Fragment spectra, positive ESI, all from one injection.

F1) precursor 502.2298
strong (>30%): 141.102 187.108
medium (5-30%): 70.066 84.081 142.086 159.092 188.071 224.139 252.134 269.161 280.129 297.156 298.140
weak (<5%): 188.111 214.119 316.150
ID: C24H32N5O7+; most likely C24H31N5O7 as [M+H]+. No structure assigned. Observed at 8.9 min.
Annotated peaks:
70.066: C4H8N+
84.081: C5H10N+
141.102: C7H13N2O+
142.086: C7H12NO2+
159.092: C10H11N2+
187.108: C8H15N2O3+
188.071: C11H10NO2+
214.119: C9H16N3O3+
224.139: C11H18N3O2+
252.134: C12H18N3O3+
280.129: C13H18N3O4+
297.156: C13H21N4O4+
316.150: C13H22N3O6+
Possible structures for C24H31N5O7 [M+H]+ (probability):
O=C(O)CNCCCCC(NC(=O)C1CCC(=O)N1)C(=O)NC(Cc1c[nH]c2ccccc12)C(=O)O (in silico), p=12%
something else, p=88%

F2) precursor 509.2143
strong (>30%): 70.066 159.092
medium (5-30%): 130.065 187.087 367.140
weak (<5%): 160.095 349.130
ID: C25H29N6O6+; most likely C25H28N6O6 as [M+H]+. No structure assigned. Observed at 10.1 min.
Annotated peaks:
70.066: C4H8N+
130.065: C9H8N+
159.092: C10H11N2+
187.087: C11H11N2O+
367.140: C19H19N4O4+

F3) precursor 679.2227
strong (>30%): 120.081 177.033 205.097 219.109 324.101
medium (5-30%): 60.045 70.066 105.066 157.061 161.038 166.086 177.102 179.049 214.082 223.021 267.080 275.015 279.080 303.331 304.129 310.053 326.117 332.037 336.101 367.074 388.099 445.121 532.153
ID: Small ions: 157.061 C6H9N2O3+, 120.081 C8H10N+, 105.066 C3H9N2O2+, 70.066 C4H8N+, 60.045 C2H6NO+. Possible markers: 120.081 (phenylalanine immonium). Observed at 10.6 min.

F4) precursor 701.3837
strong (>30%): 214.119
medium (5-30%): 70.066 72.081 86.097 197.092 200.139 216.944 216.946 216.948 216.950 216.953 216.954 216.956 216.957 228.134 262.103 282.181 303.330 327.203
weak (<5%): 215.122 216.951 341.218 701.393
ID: Small ions: 86.097 C5H12N+, 72.081 C4H10N+, 70.066 C4H8N+. Possible markers: 86.097 (leucine or isoleucine immonium). Observed at 10.9 min.

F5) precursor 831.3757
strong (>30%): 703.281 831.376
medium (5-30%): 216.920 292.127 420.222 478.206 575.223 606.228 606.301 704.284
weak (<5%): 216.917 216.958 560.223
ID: The ion is C38H52N10NaO10+. This ion alone may not settle the call. Observed at 9.8 min.

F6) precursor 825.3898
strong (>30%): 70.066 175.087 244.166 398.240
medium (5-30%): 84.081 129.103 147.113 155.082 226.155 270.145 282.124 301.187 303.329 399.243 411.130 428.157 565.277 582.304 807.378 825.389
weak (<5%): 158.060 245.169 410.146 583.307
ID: C38H53N10O11+; most likely C38H52N10O11 as [M+H]+. No structure assigned. Observed at 8.3 min.
Annotated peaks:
70.066: C4H8N+
84.081: C5H10N+
129.103: C6H13N2O+
147.113: C6H15N2O2+
155.082: C7H11N2O2+
158.060: C10H8NO+
175.087: C10H11N2O+
226.155: C11H20N3O2+
244.166: C11H22N3O3+
301.187: C11H23N7O3+•
398.240: C17H36NO9+
410.146: C19H24NO9+
428.157: C19H26NO10+
582.304: C28H44N3O10+
825.389: precursor

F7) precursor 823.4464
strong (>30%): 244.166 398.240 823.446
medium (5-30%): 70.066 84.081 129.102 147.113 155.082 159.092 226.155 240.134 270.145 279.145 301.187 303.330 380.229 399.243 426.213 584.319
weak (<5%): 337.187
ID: Small ions: 159.092 C10H11N2+, 155.082 C7H11N2O2+, 147.113 C6H15N2O2+, 129.102 C6H13N2O+, 84.081 C5H10N+, 70.066 C4H8N+. Observed at 8.8 min.

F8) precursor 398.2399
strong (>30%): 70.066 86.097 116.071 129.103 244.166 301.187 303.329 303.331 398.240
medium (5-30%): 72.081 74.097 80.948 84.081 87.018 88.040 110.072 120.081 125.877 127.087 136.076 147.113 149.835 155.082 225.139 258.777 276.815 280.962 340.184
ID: Ion formula probably C18H32N5O5+. Observed at 8.9 min.
Annotated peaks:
70.066: C4H8N+
72.081: C4H10N+
74.097: C4H12N+
84.081: C5H10N+
86.097: C5H12N+
87.018: C2H3N2O2+
88.040: C3H6NO2+
110.072: C5H8N3+
116.071: C5H10NO2+
120.081: C8H10N+
127.087: C6H11N2O+
129.103: C6H13N2O+
136.076: C8H10NO+
147.113: C6H15N2O2+
155.082: C7H11N2O2+
225.139: C15H17N2+
244.166: C11H22N3O3+
301.187: C13H25N4O4+ (loss of C5H7NO)
398.240: precursor

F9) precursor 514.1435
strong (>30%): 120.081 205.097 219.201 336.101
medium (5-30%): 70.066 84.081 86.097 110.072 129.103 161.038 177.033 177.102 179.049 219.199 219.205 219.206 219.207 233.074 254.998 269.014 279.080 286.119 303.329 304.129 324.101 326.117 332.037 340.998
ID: Small ions: 129.103 C6H13N2O+, 120.081 C8H10N+, 110.072 C5H8N3+, 86.097 C5H12N+, 84.081 C5H10N+, 70.066 C4H8N+. Possible markers: 120.081 (phenylalanine immonium), 70.066 (proline immonium). Observed at 10.6 min.

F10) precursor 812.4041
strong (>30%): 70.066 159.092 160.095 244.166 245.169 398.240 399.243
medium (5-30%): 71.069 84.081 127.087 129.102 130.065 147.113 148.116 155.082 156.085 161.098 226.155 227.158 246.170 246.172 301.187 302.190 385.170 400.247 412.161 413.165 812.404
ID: Small ions: 159.092 C10H11N2+, 155.082 C7H11N2O2+, 147.113 C6H15N2O2+, 130.065 C9H8N+, 129.102 C6H13N2O+, 127.087 C6H11N2O+, 84.081 C5H10N+, 70.066 C4H8N+. Possible markers: 159.092 (tryptophan immonium), 84.081 (lysine or pipecolate immonium), 70.066 (proline immonium). Observed at 10.0 min.

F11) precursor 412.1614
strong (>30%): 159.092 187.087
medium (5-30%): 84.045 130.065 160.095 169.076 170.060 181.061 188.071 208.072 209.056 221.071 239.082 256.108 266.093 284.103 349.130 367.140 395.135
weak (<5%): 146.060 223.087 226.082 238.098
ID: Tentatively NC(=O)CC(NC(=O)C1CCC(=O)N1)C(=O)NC(Cc1c[nH]c2ccccc12)C(=O)O or a related isomer (C20H23N5O6, [M+H-H2O]+). Observed at 10.0 min.
Annotated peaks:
84.045: C4H6NO+
130.065: C9H8N+
146.060: C9H8NO+
159.092: C10H11N2+
169.076: C11H9N2+
170.060: C11H8NO+
181.061: C8H9N2O3+
187.087: C11H11N2O+
188.071: C11H10NO2+
208.072: C9H10N3O3+
209.056: C9H9N2O4+
221.071: C14H9N2O+
223.087: C14H11N2O+
226.082: C9H12N3O4+
238.098: C14H12N3O+
239.082: C14H11N2O2+
256.108: C14H14N3O2+
266.093: C15H12N3O2+
284.103: C15H14N3O3+
Possible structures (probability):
NC(=O)CC(NC(=O)C1CCC(=O)N1)C(=O)NC(Cc1c[nH]c2ccccc12)C(=O)O as [M+H-H2O]+, p=9%
NC(=O)CC(NC(=O)C(N)CCC(=O)O)C(=O)NC(Cc1c[nH]c2ccccc12)C(=O)O as [M+H-2H2O]+, p=4%
something else, p=87%

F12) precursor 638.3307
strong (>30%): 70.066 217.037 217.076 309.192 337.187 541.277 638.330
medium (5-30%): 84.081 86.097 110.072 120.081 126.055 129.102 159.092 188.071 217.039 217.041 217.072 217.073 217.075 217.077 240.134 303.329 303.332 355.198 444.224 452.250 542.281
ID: Small ions: 159.092 C10H11N2+, 129.102 C6H13N2O+, 126.055 C6H8NO2+, 120.081 C8H10N+, 110.072 C5H8N3+, 86.097 C5H12N+, 84.081 C5H10N+, 70.066 C4H8N+. Possible markers: 84.081 (lysine or pipecolate immonium), 70.066 (proline immonium). Observed at 10.7 min.

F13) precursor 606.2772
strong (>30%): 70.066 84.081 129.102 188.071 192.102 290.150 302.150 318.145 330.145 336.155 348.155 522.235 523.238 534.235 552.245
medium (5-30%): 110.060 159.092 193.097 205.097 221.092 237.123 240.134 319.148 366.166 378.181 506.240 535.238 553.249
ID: Small ions: 159.092 C10H11N2+, 129.102 C6H13N2O+, 110.060 C6H8NO+, 84.081 C5H10N+, 70.066 C4H8N+. Possible markers: 159.092 (tryptophan immonium), 84.081 (lysine or pipecolate immonium), 70.066 (proline immonium). Observed at 8.4 min.

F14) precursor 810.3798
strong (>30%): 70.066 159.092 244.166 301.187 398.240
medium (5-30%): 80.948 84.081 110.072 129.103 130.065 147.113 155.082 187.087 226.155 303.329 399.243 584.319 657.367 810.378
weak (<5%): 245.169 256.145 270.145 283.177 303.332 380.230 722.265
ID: Small ions: 159.092 C10H11N2+, 155.082 C7H11N2O2+, 147.113 C6H15N2O2+, 130.065 C9H8N+, 129.103 C6H13N2O+, 110.072 C5H8N3+, 84.081 C5H10N+, 70.066 C4H8N+. Possible markers: 159.092 (tryptophan immonium), 70.066 (proline immonium). Observed at 10.6 min.

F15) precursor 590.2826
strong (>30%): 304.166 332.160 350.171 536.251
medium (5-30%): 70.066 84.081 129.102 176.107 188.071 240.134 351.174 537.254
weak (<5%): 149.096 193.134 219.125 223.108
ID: Small ions: 129.102 C6H13N2O+, 84.081 C5H10N+, 70.066 C4H8N+. Observed at 9.3 min.

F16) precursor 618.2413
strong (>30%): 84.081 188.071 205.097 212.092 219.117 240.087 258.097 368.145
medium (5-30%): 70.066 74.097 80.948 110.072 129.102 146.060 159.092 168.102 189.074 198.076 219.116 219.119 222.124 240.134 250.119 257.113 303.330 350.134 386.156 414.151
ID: Small ions: 146.060 C9H8NO+, 129.102 C6H13N2O+, 110.072 C5H8N3+, 84.081 C5H10N+, 74.097 C4H12N+, 70.066 C4H8N+. Possible markers: 84.081 (lysine or pipecolate immonium), 70.066 (proline immonium). Observed at 10.9 min.

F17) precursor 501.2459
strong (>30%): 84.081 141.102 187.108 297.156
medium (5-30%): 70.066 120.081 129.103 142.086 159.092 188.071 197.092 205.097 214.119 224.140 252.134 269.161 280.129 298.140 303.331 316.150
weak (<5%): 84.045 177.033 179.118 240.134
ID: Ion formula probably C24H33N6O6+. Likely class: Polypeptides. Observed at 9.0 min.
Annotated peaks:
70.066: C4H8N+
84.045: C4H6NO+
84.081: C5H10N+
120.081: C8H10N+
129.103: C6H13N2O+
141.102: C7H13N2O+
142.086: C7H12NO2+
159.092: C10H11N2+
179.118: C10H15N2O+
187.108: C8H15N2O3+
188.071: C11H10NO2+
197.092: C9H13N2O3+
205.097: C11H13N2O2+
214.119: C9H16N3O3+
224.140: C11H18N3O2+
240.134: C11H18N3O3+
252.134: C12H18N3O3+
269.161: C12H21N4O3+
280.129: C13H18N3O4+
297.156: C13H21N4O4+
298.140: C13H20N3O5+
Possible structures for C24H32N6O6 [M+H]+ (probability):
CC(NC(=O)C1CCCN1)C(=O)NC(CCC(N)=O)C(=O)NC(Cc1c[nH]c2ccccc12)C(=O)O (in silico), p=11%
CC(NC(=O)C1CCCN1C(=O)C(Cc1c[nH]c2ccccc12)NC(=O)C(N)CCC(N)=O)C(=O)O (in silico), p=4%
something else, p=85%

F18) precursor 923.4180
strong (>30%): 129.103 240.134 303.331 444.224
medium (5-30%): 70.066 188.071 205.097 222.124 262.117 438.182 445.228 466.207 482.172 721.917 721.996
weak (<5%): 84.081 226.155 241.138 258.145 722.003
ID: Small ions: 129.103 C6H13N2O+, 70.066 C4H8N+. Observed at 8.7 min.

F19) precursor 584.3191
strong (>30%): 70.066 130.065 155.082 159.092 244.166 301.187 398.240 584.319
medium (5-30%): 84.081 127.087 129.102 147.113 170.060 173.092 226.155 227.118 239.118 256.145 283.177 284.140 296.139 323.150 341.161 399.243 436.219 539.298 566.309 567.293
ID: C29H42N7O6+; most likely C29H41N7O6 as [M+H]+. No structure assigned. Observed at 10.0 min.
Annotated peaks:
70.066: C4H8N+
84.081: C5H10N+
127.087: C6H11N2O+
129.102: C6H13N2O+
130.065: C9H8N+
147.113: C6H15N2O2+
155.082: C7H11N2O2+
159.092: C10H11N2+
170.060: C11H8NO+
173.092: C7H13N2O3+
226.155: C11H20N3O2+
227.118: C14H15N2O+
239.118: C15H15N2O+
244.166: C11H22N3O3+
256.145: C15H18N3O+
284.140: C16H18N3O2+
301.187: C11H23N7O3+•
323.150: C17H23O6+
341.161: C16H19N7O2+•
567.293: C29H39N6O6+ (loss of NH3)
584.319: precursor
Possible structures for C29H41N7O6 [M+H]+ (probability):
NCCCCC(NC(=O)C1CCCN1C(=O)CNC(=O)C1CCCN1C(=O)C(N)Cc1c[nH]c2ccccc12)C(=O)O (in silico), p=16%
something else, p=84%

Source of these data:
Organism: Vipera
Mass spectrometer: Q Exactive HF
Preparation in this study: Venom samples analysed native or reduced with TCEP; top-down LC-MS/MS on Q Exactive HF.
Treatment: native (not reduced)
Material: venom
Project: Top-down venomics of 12 turkish viper species
Tags: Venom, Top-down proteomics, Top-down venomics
